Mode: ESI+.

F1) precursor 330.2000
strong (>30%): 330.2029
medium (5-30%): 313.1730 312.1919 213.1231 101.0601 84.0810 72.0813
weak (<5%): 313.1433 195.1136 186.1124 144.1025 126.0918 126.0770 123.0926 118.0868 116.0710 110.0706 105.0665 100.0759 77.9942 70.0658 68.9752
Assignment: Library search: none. No formula scored well. Mass differences fit NH3 to 313.1730. Small ions: 144.1025 C7H14NO2+, 126.0918 C7H12NO+, 123.0926 C7H11N2+, 118.0868 C5H12NO2+, 116.0710 C5H10NO2+, 105.0665 C3H9N2O2+, 101.0601 C5H9O2+, 100.0759 C5H10NO+, 84.0810 C5H10N+, 72.0813 C4H10N+, 70.0658 C4H8N+. RT = 20 s

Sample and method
Source: Homo sapiens
MS platform: Q Exactive
Study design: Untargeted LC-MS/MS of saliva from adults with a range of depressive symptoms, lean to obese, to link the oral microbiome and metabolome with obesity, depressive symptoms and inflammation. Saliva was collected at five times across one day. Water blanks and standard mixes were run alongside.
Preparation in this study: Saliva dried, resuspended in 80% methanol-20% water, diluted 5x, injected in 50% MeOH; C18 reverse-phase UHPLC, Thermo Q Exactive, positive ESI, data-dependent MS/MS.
Material: saliva
Time: 10:00 h
Extract: 80% methanol
Dataset: SEED - Saliva Dataset
MassIVE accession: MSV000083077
